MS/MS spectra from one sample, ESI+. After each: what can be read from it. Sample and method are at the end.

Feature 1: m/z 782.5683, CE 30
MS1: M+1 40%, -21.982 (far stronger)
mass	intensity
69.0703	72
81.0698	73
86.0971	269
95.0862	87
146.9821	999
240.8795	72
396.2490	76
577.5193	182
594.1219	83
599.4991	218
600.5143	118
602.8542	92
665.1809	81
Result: Likely the lipid PC 34:1 (C42H82NO8P, [M+Na]+). It comes off at 34.9 min.
Peaks:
- 146.9821: C2H5NaO4P+
- 95.0862: C7H11+
- 86.0971: C5H12N+
- 81.0698: C6H9+
- 69.0703: C5H9+

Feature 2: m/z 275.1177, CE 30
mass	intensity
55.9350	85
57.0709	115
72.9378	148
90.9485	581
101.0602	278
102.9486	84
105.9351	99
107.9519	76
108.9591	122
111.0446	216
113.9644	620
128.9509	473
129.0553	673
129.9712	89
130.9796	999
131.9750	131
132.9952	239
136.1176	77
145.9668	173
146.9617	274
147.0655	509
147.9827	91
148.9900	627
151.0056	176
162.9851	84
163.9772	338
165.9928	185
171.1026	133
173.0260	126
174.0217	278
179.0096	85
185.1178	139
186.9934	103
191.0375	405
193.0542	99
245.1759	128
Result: Reads as iron adduct ion (FeC11H25NO3+). It comes off at 34.9 min.

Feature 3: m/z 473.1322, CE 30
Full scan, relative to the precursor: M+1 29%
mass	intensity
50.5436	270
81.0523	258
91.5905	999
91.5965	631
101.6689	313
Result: Composition C21H26KN2O8+; not identified further. Another ion of the same compound would help confirm this. Much of the strong signal is not assigned to this ion. It comes off at 34.6 min.

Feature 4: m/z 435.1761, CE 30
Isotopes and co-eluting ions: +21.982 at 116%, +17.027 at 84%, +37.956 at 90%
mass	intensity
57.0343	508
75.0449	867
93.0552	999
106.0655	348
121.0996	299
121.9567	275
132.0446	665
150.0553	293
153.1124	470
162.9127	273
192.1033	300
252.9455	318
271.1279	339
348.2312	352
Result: Tentative composition C21H27N2O8+. It comes off at 34.5 min.
Peaks:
- 192.1033: C11H14NO2+
- 150.0553: C8H8NO2+
- 132.0446: C8H6NO+
- 106.0655: C7H8N+
- 93.0552: C3H9O3+
- 75.0449: C3H7O2+
- 57.0343: C3H5O+
Structure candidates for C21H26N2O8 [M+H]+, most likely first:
- O=C(Nc1ccc(Cc2ccc(NC(=O)OCC(O)CO)cc2)cc1)OCC(O)CO (in silico) (18%)
- not listed (82%)

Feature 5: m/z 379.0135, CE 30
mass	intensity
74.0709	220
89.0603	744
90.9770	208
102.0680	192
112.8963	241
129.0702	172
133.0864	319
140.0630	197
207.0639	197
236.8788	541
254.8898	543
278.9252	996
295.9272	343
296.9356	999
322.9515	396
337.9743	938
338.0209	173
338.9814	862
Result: Likely inorganic or metal-containing ion. It comes off at 34.9 min.

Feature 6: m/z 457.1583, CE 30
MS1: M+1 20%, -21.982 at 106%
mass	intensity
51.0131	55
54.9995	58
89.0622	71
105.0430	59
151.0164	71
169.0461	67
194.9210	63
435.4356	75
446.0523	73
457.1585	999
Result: Composition C21H26N2NaO8+; not identified further. Another ion of the same compound would help confirm this. It comes off at 34.6 min.

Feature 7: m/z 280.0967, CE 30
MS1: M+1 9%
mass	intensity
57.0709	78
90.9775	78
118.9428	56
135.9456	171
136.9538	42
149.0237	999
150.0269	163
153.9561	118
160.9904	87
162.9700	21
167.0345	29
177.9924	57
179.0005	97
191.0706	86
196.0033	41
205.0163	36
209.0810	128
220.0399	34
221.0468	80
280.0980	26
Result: Formula candidates: C17H14NO3+ 0.20. It comes off at 34.5 min.

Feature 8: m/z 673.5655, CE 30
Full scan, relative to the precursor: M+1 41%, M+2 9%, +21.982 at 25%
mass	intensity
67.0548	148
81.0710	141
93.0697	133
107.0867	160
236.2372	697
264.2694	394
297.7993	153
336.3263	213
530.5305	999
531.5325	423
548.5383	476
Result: No annotation. It comes off at 34.9 min.

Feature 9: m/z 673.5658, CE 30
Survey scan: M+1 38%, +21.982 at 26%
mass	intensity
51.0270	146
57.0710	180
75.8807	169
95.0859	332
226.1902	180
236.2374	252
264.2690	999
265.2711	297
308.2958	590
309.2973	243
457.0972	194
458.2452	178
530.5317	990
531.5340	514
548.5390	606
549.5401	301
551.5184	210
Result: Tentative composition C38H78N2O5P+. It comes off at 34.5 min.
Peaks:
- 530.5317: C36H68NO+ loss of C2H10NO4P
- 308.2958: C20H38NO+
- 264.2690: C18H34N+
- 236.2374: C16H30N+
- 95.0859: C7H11+
- 57.0710: C4H9+
Structure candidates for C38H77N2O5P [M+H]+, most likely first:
- CCCCCCCCCCCCCC=CC(O)C(COP(O)OCCN)NC(=O)CCCCCCCCCCCCCCCCC (14%)
- not listed (86%)

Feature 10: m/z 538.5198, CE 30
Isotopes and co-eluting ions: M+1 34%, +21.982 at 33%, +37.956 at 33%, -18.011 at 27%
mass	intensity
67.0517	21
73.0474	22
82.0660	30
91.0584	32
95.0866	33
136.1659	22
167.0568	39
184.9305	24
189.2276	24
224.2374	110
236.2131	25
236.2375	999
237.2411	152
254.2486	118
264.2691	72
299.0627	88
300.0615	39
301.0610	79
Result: A weak lead: Cer 34:1;O2, C34H67NO3, [M+H]+. It comes off at 34.8 min.
Peaks:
- 264.2691: C18H34N+
- 254.2486: C16H32NO+
- 236.2375: C16H30N+
- 224.2374: C15H30N+

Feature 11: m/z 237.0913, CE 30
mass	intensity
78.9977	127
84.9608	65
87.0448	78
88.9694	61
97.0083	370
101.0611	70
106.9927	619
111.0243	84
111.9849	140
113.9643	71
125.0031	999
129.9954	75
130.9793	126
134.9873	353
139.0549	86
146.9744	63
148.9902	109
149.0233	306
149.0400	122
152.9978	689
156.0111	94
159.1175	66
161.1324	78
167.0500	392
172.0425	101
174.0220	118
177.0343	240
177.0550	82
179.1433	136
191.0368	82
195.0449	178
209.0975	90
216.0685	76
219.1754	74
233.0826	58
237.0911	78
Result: Not annotated. The spectrum may be mixed. It comes off at 34.7 min.

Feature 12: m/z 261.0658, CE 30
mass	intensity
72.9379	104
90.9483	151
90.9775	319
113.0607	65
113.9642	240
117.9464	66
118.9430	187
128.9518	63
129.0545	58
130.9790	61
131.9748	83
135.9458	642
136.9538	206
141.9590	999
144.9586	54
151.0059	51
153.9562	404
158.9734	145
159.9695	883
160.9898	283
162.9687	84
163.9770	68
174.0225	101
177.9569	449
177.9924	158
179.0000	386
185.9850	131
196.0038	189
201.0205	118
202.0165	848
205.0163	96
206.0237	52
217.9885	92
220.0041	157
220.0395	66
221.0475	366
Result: Reads as iron adduct ion (FeC9H19NO4+). It comes off at 34.8 min.

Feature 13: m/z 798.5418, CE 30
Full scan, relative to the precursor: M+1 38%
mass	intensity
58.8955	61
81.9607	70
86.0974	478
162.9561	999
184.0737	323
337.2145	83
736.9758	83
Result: Ion C42H82KNO8P+, likely [M+K]+ of C42H82NO8P; structure open. Class: Glycerophospholipids. It comes off at 34.7 min.
Peaks:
- 162.9561: C2H5KO4P+
- 86.0974: C5H12N+

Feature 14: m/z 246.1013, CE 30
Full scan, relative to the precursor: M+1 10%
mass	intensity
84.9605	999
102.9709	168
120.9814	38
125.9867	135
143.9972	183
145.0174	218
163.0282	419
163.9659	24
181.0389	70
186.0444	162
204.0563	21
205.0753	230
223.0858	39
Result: Reads as calcium adduct ion (CaC9H20NO4+). It comes off at 34.8 min.

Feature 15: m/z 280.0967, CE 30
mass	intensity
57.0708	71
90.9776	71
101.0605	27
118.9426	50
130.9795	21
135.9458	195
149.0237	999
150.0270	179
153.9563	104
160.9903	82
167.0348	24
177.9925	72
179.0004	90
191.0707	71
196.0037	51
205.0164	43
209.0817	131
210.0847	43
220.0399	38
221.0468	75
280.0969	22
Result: Formula candidates: C17H14NO3+ 0.29. It comes off at 34.8 min.

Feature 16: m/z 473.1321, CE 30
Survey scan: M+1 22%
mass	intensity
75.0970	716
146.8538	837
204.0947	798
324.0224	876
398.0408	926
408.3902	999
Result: Composition C21H26KN2O8+; not identified further. Another ion of the same compound would help confirm this. It comes off at 34.9 min.

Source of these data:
Species named by the depositors: Reticulitermes speratus
Instrument: Q Exactive
This injection: isolate: PKMC_MT552; sex: male; tissue: Primary king midgut content; organism: Reticulitermes speratus
Repository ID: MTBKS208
